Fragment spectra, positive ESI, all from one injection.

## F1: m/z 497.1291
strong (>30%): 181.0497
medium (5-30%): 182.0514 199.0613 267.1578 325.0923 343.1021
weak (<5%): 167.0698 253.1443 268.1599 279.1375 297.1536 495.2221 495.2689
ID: C22H25O13+; most likely C22H24O13 as [M+H]+. No structure assigned. Estimated probability 0.99. RT = 183 s.
Peaks: 181.0497 C9H9O4+; 253.1443 C14H21O4+; 325.0923 C15H17O8+; 343.1021 C15H19O9+
Possible structures for C22H24O13 [M+H]+ (probability): COc1cc(C(=O)OCC2OC(Oc3ccc(O)c(C(=O)O)c3)C(O)C(O)C2O)cc(OC)c1O: 0.24; other: 0.76

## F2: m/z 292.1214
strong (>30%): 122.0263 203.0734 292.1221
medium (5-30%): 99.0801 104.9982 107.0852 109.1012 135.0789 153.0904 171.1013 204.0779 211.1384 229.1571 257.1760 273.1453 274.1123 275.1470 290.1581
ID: Tentative composition C12H22NO5S+. Estimated probability 0.88. RT = 172 s.
Peaks: 99.0801 C6H11O+; 107.0852 C8H11+; 109.1012 C8H13+; 122.0263 C3H8NO2S+; 135.0789 C9H11O+; 153.0904 C9H13O2+; 171.1013 C9H15O3+; 203.0734 C9H15O3S+ (C3H7NO2 lost); 292.1221 C12H22NO5S+ (precursor)
Possible structures for C12H21NO5S [M+H]+ (probability): COC(=O)CS(=O)(=O)N1CCC2(O)CCCCC2C1: 0.06; O=C(O)CCCCCCCC(=O)NC(CS)C(=O)O (in silico): 0.05; other: 0.89

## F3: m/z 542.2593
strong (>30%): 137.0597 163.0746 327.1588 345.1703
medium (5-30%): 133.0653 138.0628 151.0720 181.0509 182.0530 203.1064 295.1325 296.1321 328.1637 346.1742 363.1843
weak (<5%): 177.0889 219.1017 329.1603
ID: Composition C26H40NO11+; not identified further. Estimated probability 0.99. RT = 185 s.
Peaks: 133.0653 C9H9O+; 137.0597 C8H9O2+; 163.0746 C10H11O2+; 181.0509 C12H7NO+•; 203.1064 C13H15O2+; 219.1017 C13H15O3+; 295.1325 C19H19O3+; 296.1321 C11H22NO8+; 329.1603 C16H25O7+; 345.1703 C20H25O5+

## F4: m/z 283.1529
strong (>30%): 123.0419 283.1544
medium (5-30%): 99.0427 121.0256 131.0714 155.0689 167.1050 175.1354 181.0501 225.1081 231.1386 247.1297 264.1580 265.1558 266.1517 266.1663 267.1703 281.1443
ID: Tentative composition C15H23O5+. RT = 176 s

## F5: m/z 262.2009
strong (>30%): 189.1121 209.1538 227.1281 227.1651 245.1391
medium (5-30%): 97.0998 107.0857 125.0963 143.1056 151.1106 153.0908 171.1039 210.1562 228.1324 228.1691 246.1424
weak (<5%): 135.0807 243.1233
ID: Composition C13H28NO4+; not identified further. A better scan would help confirm this. Some main peaks are unassigned, so the spectrum may be mixed. RT = 185 s

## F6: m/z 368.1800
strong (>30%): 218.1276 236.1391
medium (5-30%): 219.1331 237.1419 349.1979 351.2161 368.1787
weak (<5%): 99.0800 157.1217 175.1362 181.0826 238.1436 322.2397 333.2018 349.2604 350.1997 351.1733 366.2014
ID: C17H26N3O6+; most likely C17H25N3O6 as [M+H]+. No structure assigned. Estimated probability 0.89. RT = 177 s.
Peaks: 218.1276 C12H16N3O+; 236.1391 C12H18N3O2+; 368.1787 C17H26N3O6+ (precursor)
Possible structures for C17H25N3O6 [M+H]+ (probability): CCCCCC(O)c1cnc2ccn(C3OC(CO)C(O)C3O)c(=O)n12 (in silico): 0.15; other: 0.85

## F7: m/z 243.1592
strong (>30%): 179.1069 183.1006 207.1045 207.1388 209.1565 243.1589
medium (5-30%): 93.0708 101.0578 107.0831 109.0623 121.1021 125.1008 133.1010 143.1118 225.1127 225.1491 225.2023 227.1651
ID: Tentative composition C13H23O4+. RT = 173 s

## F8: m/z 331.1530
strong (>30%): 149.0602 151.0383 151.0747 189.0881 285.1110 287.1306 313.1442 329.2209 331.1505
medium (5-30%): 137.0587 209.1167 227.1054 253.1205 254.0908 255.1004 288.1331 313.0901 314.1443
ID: C19H23O5+; most likely C19H22O5 as [M+H]+. No structure assigned. Estimated probability 0.81. RT = 179 s.
Peaks: 137.0587 C8H9O2+; 149.0602 C9H9O2+; 151.0383 C8H7O3+; 151.0747 C9H11O2+; 209.1167 C12H17O3+; 227.1054 C15H15O2+; 253.1205 C17H17O2+ (C2H6O3 lost); 255.1004 C16H15O3+ (C3H8O2 lost); 285.1110 C17H17O4+ (C2H6O lost); 313.1442 C19H21O4+ (H2O lost); 331.1505 C19H23O5+ (precursor)

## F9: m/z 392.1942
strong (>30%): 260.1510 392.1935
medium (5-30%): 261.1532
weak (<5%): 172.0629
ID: Probably not a sample metabolite as such: magnesium adduct ion, MgC16H33N2O5Cl+. Estimated probability 0.54. RT = 181 s

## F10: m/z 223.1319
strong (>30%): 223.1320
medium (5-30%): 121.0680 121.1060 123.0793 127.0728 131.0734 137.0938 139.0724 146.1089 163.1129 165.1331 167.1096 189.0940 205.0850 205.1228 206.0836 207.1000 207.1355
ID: Tentative composition C13H19O3+. RT = 184 s

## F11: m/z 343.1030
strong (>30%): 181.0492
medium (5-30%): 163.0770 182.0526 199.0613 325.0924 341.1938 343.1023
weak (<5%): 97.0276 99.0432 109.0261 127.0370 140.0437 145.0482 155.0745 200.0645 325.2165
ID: Tentative composition C15H19O9+. A better scan would help confirm this. Estimated probability 0.81. RT = 177 s.
Peaks: 181.0492 C9H9O4+; 325.0924 C15H17O8+ (H2O lost); 343.1023 C15H19O9+ (precursor)

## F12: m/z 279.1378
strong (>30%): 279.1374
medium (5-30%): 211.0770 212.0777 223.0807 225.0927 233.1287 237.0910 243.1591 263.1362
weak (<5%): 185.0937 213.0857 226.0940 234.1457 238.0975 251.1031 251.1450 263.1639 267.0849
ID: Composition C19H19O2+; not identified further. A better scan would help confirm this. RT = 171 s

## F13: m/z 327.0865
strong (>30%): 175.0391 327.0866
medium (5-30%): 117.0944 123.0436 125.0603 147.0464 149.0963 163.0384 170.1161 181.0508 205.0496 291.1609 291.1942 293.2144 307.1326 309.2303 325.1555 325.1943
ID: Tentative composition C18H15O6+. RT = 167 s

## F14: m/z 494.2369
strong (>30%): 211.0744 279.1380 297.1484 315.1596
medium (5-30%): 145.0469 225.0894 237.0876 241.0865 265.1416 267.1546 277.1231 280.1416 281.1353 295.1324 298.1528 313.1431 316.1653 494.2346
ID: Tentative composition C25H36NO9+. A better scan would help confirm this. Some main peaks are unassigned, so the spectrum may be mixed. RT = 170 s

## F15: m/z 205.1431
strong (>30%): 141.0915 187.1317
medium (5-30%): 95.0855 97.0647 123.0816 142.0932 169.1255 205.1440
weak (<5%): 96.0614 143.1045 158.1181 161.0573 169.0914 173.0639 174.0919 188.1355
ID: C10H21O4+; most likely C10H20O4 as [M+H]+. No structure assigned. A better scan would help confirm this. Estimated probability 0.92. RT = 168 s.
Peaks: 95.0855 C7H11+; 97.0647 C6H9O+; 141.0915 C8H13O2+ (C2H8O2 lost); 187.1317 C10H19O3+ (H2O lost); 205.1440 C10H21O4+ (precursor)

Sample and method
Study organism: Homo sapiens
Instrument: maXis
Preparation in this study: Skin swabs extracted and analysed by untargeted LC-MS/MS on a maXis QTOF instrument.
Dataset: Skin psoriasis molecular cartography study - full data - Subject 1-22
